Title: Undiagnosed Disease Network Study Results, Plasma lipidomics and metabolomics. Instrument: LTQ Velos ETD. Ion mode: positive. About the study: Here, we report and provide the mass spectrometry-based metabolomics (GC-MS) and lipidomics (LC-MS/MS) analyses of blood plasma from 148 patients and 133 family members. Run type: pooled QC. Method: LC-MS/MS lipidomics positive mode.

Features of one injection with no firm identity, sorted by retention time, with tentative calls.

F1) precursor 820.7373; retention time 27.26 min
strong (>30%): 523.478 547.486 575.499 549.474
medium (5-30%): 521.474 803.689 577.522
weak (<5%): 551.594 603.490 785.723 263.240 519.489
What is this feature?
Ion formula C51H98NO6+; adduct and structure open.

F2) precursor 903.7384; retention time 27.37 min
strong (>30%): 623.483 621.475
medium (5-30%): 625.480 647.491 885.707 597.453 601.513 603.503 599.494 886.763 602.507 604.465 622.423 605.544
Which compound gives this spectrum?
Ion formula C57H100NaO6+; adduct and structure open. A better scan would help confirm this. Much of the strong signal is not assigned to this ion.

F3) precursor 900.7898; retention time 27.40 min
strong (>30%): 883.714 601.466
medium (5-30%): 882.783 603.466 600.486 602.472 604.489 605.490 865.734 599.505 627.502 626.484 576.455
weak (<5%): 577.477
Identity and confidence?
Ion formula probably C57H104NO6+. The selected precursor is its M+2 isotope peak.

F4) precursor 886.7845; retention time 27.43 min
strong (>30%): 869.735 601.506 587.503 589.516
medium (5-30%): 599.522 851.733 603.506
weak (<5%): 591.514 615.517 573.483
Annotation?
Ion formula C56H104NO6+; adduct and structure open.

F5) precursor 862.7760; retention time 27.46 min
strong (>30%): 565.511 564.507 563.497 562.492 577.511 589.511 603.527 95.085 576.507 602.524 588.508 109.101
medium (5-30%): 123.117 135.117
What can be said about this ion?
Ion formula probably C54H102NO6+. The selected precursor is its M+2 isotope peak.

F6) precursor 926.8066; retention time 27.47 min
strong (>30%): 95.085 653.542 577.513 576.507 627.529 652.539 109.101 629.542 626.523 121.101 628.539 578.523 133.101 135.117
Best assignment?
Ion formula C59H106NO6+; adduct and structure open. The selected precursor is its M+2 isotope peak.

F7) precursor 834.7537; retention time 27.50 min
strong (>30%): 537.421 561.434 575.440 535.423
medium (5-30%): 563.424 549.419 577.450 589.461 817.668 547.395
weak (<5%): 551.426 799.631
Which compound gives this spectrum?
Ion formula C52H100NO6+; adduct and structure open. A better scan would help confirm this. Much of the strong signal is not assigned to this ion.

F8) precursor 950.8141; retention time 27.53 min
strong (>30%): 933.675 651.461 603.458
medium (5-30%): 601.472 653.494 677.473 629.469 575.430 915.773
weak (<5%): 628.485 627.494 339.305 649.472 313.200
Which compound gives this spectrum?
Ion formula probably C61H108NO6+. Much of the strong signal is not assigned to this ion.

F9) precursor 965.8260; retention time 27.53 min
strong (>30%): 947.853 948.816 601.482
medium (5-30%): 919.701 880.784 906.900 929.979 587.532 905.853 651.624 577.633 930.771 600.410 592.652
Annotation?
Ion formula probably C61H109N2O6+. Another ion of the same compound would help confirm this.

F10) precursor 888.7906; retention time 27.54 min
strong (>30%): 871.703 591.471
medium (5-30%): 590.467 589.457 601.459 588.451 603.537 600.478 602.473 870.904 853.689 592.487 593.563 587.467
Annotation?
Ion formula C56H104NO6+; adduct and structure open. The selected precursor is its M+2 isotope peak.

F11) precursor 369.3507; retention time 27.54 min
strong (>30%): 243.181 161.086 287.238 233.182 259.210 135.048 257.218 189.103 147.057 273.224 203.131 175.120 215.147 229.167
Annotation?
Ion formula C27H45+; adduct and structure open. A better scan would help confirm this. Much of the strong signal is not assigned to this ion.

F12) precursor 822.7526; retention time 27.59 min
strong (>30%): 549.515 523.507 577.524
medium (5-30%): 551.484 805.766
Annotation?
Ion formula probably C51H100NO6+.

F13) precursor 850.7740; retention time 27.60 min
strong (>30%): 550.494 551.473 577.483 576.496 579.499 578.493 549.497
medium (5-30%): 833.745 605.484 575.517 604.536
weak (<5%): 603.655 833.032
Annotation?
Ion formula probably C53H102NO6+. The selected precursor is its M+2 isotope peak.

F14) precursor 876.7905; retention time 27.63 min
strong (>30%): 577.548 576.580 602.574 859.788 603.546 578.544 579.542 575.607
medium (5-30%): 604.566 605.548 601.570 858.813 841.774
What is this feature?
Ion formula probably C55H104NO6+. The selected precursor is its M+2 isotope peak.

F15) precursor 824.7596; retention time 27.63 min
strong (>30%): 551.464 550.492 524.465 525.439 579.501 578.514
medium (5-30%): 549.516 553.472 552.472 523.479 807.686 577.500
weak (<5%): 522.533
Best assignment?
Ion formula probably C51H100NO6+. The selected precursor is its M+2 isotope peak.

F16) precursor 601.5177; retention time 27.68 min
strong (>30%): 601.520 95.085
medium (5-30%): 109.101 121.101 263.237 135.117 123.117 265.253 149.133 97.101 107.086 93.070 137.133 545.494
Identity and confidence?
Ion formula probably C39H69O4+.
Fragment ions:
  93.070 = C7H9+
  95.085 = C7H11+
  97.101 = C7H13+
  107.086 = C8H11+
  109.101 = C8H13+
  121.101 = C9H13+
  123.117 = C9H15+
  135.117 = C10H15+
  137.133 = C10H17+
  149.133 = C11H17+
  263.237 = C18H31O+
  265.253 = C18H33O+
  545.494 = C36H65O3+ (C3H4O lost)
  601.520 = precursor

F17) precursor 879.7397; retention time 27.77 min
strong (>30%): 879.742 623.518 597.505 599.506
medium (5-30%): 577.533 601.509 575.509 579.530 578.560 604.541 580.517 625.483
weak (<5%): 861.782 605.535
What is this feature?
Ion formula C55H100NaO6+; adduct and structure open. Likely class: Glycerolipids. A better scan would help confirm this.
Fragment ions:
  597.505 = C34H70NaO6+
  599.506 = C39H67O4+
  625.483 = C38H66NaO5+
  879.742 = precursor

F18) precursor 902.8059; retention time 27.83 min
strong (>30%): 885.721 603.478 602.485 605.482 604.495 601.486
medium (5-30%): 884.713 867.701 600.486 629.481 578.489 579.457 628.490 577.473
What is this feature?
Ion formula probably C57H106NO6+. The selected precursor is its M+2 isotope peak.

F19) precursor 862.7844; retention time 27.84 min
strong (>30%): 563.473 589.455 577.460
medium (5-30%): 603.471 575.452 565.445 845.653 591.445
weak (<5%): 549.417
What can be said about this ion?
Ion formula C54H104NO6+; adduct and structure open. A better scan would help confirm this. Much of the strong signal is not assigned to this ion.

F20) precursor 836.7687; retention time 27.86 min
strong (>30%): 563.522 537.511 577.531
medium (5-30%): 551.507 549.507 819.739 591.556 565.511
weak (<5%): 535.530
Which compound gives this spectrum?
Ion formula C52H102NO6+; adduct and structure open. A better scan would help confirm this.

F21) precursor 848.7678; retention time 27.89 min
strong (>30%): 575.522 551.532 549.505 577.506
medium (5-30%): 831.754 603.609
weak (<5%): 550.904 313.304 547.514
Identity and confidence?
Ion formula probably C53H102NO6+.

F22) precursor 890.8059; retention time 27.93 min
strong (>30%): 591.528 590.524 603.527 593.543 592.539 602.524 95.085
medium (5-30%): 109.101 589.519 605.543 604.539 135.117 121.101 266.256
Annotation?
Ion formula probably C56H106NO6+. The selected precursor is its M+2 isotope peak.

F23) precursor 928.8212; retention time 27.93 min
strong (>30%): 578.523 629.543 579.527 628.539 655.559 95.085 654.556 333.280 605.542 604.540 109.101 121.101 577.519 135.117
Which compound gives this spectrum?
Ion formula C59H108NO6+; adduct and structure open. Likely class: Glycerolipids. The selected precursor is its M+2 isotope peak.

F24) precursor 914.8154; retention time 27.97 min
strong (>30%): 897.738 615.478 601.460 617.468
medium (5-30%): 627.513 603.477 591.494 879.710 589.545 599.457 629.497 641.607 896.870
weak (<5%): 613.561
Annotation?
Ion formula probably C58H108NO6+. Much of the strong signal is not assigned to this ion.

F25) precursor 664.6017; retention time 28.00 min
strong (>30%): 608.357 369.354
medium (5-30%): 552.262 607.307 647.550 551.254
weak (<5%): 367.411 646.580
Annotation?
Ion formula probably C45H78NO2+. Much of the strong signal is not assigned to this ion.

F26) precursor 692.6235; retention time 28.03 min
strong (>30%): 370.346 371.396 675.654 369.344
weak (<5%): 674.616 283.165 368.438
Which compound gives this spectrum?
Ion formula probably C47H80NO2+. The selected precursor is its M+2 isotope peak.

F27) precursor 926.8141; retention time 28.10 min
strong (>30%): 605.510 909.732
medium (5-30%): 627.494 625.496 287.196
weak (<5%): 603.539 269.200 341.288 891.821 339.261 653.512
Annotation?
Ion formula C59H108NO6+; adduct and structure open. A better scan would help confirm this.

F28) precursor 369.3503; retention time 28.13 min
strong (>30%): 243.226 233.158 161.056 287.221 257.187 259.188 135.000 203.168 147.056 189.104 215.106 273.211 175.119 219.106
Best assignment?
Ion formula C27H45+; adduct and structure open. A better scan would help confirm this. Much of the strong signal is not assigned to this ion.

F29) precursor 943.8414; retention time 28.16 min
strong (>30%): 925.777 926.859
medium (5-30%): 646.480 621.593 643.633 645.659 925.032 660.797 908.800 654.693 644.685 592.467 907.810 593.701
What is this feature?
Ion formula probably C59H111N2O6+. Another ion of the same compound would help confirm this.
